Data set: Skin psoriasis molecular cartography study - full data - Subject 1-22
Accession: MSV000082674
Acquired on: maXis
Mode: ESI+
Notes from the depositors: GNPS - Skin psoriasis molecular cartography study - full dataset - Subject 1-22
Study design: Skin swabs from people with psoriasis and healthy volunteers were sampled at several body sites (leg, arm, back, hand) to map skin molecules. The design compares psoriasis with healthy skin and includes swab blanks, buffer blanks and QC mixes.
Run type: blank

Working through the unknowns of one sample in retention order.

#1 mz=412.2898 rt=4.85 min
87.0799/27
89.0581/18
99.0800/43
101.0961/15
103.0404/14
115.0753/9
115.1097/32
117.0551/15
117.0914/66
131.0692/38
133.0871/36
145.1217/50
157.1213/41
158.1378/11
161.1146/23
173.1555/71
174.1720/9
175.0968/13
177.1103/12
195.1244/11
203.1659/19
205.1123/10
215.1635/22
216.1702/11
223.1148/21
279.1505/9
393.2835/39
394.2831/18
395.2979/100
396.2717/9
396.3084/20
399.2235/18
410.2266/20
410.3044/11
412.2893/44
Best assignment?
Fragments with one fitting formula: 174.1720 C7H20N5+, 117.0551 C5H9O3+.

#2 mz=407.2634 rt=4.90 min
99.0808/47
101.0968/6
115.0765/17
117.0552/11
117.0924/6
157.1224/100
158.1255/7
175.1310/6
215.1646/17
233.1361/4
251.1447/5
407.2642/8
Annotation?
Likely formula C20H38O8 ([M+H]+, ion C20H39O8+). Estimated probability 0.88.
Assigned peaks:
- m/z 407.2642 C20H39O8+ precursor
- m/z 215.1646 C12H23O3+
- m/z 157.1224 C9H17O2+
- m/z 117.0552 C5H9O3+
- m/z 101.0968 C6H13O+
- m/z 99.0808 C6H11O+

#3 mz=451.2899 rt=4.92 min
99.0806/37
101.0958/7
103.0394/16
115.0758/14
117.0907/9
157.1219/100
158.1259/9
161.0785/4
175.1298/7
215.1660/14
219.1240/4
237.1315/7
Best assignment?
Likely formula C22H42O9 ([M+H]+, ion C22H43O9+). Estimated probability 0.86.
Assigned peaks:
- m/z 237.1315 C10H21O6+
- m/z 219.1240 C10H19O5+
- m/z 157.1219 C9H17O2+
- m/z 117.0907 C6H13O2+
- m/z 115.0758 C6H11O2+
- m/z 103.0394 C4H7O3+
- m/z 101.0958 C6H13O+
- m/z 99.0806 C6H11O+

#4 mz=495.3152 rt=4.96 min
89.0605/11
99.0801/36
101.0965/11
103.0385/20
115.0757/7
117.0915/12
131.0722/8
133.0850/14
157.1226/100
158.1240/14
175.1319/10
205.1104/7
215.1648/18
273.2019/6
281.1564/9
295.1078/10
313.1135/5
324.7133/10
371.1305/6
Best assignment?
Likely formula C24H46O10 ([M+H]+, ion C24H47O10+). Estimated probability 0.85.
Assigned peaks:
- m/z 313.1135 C11H21O10+
- m/z 215.1648 C12H23O3+
- m/z 175.1319 C9H19O3+
- m/z 157.1226 C9H17O2+
- m/z 133.0850 C6H13O3+
- m/z 117.0915 C6H13O2+
- m/z 115.0757 C6H11O2+
- m/z 103.0385 C4H7O3+
- m/z 101.0965 C6H13O+
- m/z 99.0801 C6H11O+
- m/z 89.0605 C4H9O2+

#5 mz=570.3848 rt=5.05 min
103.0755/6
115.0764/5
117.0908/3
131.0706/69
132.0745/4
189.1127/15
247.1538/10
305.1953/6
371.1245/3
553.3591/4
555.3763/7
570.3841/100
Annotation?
Fragments with one fitting formula: 115.0764 C6H11O2+. Formula candidates: C27H56NO11+ 0.42.

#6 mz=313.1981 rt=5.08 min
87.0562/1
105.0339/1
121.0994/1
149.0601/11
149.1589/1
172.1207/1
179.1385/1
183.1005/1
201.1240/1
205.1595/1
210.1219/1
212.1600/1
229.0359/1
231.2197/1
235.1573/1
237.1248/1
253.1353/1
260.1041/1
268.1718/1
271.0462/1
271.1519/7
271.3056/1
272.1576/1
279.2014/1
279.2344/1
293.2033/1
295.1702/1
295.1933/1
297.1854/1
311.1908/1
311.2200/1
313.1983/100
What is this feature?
Ion formula C15H30NaO5+; adduct and structure open. This ion alone may not settle the call.

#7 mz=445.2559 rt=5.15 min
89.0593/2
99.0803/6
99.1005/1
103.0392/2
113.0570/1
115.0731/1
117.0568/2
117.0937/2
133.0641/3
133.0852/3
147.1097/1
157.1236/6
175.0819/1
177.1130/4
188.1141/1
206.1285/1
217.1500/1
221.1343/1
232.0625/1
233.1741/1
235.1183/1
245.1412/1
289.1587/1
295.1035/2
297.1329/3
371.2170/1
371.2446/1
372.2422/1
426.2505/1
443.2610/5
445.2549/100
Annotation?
Fragments with one fitting formula: 103.0392 C4H7O3+, 89.0593 C4H9O2+. Possible markers: 89.0593 (polyethylene glycol unit).

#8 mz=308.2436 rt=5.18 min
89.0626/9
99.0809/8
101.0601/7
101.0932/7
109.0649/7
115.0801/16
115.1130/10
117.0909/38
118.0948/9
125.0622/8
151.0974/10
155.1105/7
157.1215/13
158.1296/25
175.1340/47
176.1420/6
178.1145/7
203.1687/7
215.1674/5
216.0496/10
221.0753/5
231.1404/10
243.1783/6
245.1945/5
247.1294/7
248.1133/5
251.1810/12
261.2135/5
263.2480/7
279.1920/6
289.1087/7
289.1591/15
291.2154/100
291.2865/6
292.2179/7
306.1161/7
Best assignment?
Neutral losses: NH3 to 291.2154. Formula candidates: C15H34NO5+ 0.79. Top candidate: [M+NH4]+ of C15H30O5. Assuming C15H34NO5+: peaks explained: 291.2154 C15H31O5+, 176.1420 C12H18N+, 175.1340 C9H19O3+, 157.1215 C9H17O2+, 151.0974 C6H15O4+, 117.0909 C6H13O2+, 109.0649 C7H9O+, 101.0601 C5H9O2+, 99.0809 C6H11O+.

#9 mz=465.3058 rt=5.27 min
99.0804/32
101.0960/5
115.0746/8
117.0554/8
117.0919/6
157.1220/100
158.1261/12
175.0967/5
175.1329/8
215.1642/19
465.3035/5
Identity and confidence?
Likely formula C23H44O9 ([M+H]+, ion C23H45O9+). Estimated probability 0.76.
Assigned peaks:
- m/z 465.3035 C23H45O9+ precursor
- m/z 215.1642 C12H23O3+
- m/z 175.1329 C9H19O3+
- m/z 175.0967 C8H15O4+
- m/z 157.1220 C9H17O2+
- m/z 117.0919 C6H13O2+
- m/z 117.0554 C5H9O3+
- m/z 115.0746 C6H11O2+
- m/z 101.0960 C6H13O+
- m/z 99.0804 C6H11O+

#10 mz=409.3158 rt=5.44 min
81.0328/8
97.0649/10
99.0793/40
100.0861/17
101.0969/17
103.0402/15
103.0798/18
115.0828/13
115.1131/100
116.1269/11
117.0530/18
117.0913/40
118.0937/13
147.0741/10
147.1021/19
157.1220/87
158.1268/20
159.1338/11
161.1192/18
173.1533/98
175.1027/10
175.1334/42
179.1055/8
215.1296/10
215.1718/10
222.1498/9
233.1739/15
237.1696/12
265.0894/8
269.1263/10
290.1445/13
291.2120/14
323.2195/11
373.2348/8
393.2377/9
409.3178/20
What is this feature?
Fragments with one fitting formula: 147.1021 C7H15O3+, 101.0969 C6H13O+, 100.0861 C4H10N3+.

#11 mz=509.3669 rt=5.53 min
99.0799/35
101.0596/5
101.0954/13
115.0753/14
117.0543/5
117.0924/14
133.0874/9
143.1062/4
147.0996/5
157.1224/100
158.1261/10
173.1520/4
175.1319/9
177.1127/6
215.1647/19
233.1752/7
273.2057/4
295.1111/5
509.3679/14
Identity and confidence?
Likely formula C26H52O9 ([M+H]+, ion C26H53O9+). Estimated probability 0.84.
Assigned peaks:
- m/z 509.3679 C26H53O9+ precursor
- m/z 273.2057 C15H29O4+
- m/z 233.1752 C12H25O4+
- m/z 215.1647 C12H23O3+
- m/z 177.1127 C8H17O4+
- m/z 175.1319 C9H19O3+
- m/z 157.1224 C9H17O2+
- m/z 143.1062 C8H15O2+
- m/z 117.0543 C5H9O3+
- m/z 115.0753 C6H11O2+
- m/z 101.0954 C6H13O+
- m/z 101.0596 C5H9O2+
- m/z 99.0799 C6H11O+

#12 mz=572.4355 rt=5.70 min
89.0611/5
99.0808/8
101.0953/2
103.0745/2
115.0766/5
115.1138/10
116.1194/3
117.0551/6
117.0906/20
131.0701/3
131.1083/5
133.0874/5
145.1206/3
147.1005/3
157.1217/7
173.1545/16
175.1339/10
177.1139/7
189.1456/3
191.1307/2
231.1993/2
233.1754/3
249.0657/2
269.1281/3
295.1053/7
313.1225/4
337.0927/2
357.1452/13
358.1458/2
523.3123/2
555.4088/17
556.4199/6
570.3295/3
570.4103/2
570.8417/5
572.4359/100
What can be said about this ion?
Tentative composition C28H62NO10+. This spectrum alone may not be enough to confirm it. Estimated probability 0.62.
Assigned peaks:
- m/z 572.4359 C28H62NO10+ precursor
- m/z 555.4088 C28H59O10+
- m/z 233.1754 C12H25O4+
- m/z 231.1993 C16H25N+•
- m/z 191.1307 C12H17NO+•
- m/z 177.1139 C11H15NO+•
- m/z 175.1339 C9H19O3+
- m/z 173.1545 C10H21O2+
- m/z 157.1217 C9H17O2+
- m/z 147.1005 C7H15O3+
- m/z 131.0701 C6H11O3+
- m/z 117.0906 C6H13O2+
- m/z 117.0551 C5H9O3+
- m/z 103.0745 C5H11O2+
- m/z 101.0953 C6H13O+
- m/z 99.0808 C6H11O+

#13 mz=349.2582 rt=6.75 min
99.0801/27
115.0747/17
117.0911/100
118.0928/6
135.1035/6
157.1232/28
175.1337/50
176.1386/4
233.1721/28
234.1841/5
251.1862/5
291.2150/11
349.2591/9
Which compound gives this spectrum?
Likely formula C18H36O6 ([M+H]+, ion C18H37O6+). Estimated probability 0.73.
Assigned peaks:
- m/z 349.2591 C18H37O6+ precursor
- m/z 291.2150 C15H31O5+
- m/z 251.1862 C12H27O5+
- m/z 175.1337 C9H19O3+
- m/z 157.1232 C9H17O2+
- m/z 117.0911 C6H13O2+
- m/z 115.0747 C6H11O2+
- m/z 99.0801 C6H11O+
Structure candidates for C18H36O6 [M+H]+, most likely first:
- CC1COC(C)COC(C)COC(C)COC(C)COC(C)CO1 (23%)
- 1,5,9,13,17,21-hexaoxacyclotetracosane, C1COCCCOCCCOCCCOCCCOCCCOC1 (8%)
- none of these (69%)

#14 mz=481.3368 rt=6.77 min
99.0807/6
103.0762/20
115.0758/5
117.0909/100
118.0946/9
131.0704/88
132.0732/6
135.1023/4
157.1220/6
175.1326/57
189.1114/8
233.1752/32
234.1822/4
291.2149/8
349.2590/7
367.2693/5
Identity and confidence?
Likely formula C24H48O9 ([M+H]+, ion C24H49O9+). Estimated probability 0.72.
Assigned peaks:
- m/z 367.2693 C18H39O7+
- m/z 349.2590 C18H37O6+
- m/z 291.2149 C15H31O5+
- m/z 233.1752 C12H25O4+
- m/z 189.1114 C9H17O4+
- m/z 175.1326 C9H19O3+
- m/z 157.1220 C9H17O2+
- m/z 135.1023 C6H15O3+
- m/z 131.0704 C6H11O3+
- m/z 117.0909 C6H13O2+
- m/z 115.0758 C6H11O2+
- m/z 103.0762 C5H11O2+
- m/z 99.0807 C6H11O+

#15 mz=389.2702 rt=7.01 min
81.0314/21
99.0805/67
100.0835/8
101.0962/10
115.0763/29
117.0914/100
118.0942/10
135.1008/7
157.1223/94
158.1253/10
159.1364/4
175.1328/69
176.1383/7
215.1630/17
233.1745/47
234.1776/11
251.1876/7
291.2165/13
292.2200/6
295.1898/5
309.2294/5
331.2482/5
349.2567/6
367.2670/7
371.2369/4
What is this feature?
Fragments with one fitting formula: 135.1008 C6H15O3+, 115.0763 C6H11O2+. Formula candidates: C24H37O4+ 0.34.

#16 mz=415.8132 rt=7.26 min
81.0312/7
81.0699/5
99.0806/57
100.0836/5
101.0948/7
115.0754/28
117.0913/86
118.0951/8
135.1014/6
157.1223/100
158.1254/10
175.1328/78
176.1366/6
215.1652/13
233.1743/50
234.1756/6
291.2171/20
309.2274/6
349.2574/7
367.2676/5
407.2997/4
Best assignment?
Fragments with one fitting formula: 135.1014 C6H15O3+, 81.0699 C6H9+.

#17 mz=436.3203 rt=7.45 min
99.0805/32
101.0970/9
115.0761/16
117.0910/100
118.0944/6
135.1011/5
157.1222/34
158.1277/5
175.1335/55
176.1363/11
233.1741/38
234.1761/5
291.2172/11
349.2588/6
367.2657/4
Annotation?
Fragments with one fitting formula: 135.1011 C6H15O3+, 115.0761 C6H11O2+, 101.0970 C6H13O+.

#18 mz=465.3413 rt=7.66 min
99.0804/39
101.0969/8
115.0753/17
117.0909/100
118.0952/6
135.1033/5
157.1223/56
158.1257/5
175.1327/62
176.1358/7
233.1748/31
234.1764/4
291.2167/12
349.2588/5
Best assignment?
Likely formula C24H48O8 ([M+H]+, ion C24H49O8+). Estimated probability 0.75.
Assigned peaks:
- m/z 349.2588 C18H37O6+
- m/z 291.2167 C15H31O5+
- m/z 233.1748 C12H25O4+
- m/z 175.1327 C9H19O3+
- m/z 157.1223 C9H17O2+
- m/z 117.0909 C6H13O2+
- m/z 115.0753 C6H11O2+
- m/z 101.0969 C6H13O+
- m/z 99.0804 C6H11O+
Structure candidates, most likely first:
- PPG (8), CC(O)COC(C)COC(C)COC(C)COC(C)COC(C)COC(C)COC(C)CO as [M+H-H2O]+ (16%)
- 1,5,9,13,17,21,25,29-octaoxacyclodotriacontane, C1COCCCOCCCOCCCOCCCOCCCOCCCOCCCOC1 as [M+H]+ (4%)
- none of these (80%)
